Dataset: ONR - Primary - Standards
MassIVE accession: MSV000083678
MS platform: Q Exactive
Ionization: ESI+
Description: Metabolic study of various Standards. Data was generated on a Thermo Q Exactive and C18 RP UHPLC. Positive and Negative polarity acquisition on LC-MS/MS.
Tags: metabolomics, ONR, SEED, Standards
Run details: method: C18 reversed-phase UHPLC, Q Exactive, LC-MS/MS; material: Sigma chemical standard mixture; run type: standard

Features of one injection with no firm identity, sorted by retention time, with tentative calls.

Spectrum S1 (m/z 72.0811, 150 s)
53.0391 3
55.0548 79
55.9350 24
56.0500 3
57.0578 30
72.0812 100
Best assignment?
Ion C4H10N+, likely [M+H]+ of C4H9N; structure open. Estimated probability 0.90.
Assigned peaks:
- 55.0548 C4H7+
- 72.0812 C4H10N+ precursor
Structure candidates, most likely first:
- Pyrrolidine, C1CCNC1 as [M+H]+, p=38%
- 1-amino-2-methylpropan-2-ol, CC(C)(O)CN as [M+H-H2O]+, p=5%
- none of these, p=57%

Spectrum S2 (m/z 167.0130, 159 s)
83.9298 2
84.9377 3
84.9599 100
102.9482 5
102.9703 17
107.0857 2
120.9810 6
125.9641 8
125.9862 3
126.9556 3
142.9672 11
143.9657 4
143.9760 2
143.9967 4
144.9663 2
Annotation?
Reads as inorganic or metal-containing ion. Estimated probability 0.80.

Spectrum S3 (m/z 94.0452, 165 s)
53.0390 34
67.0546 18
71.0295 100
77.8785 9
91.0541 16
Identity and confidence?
No annotation.
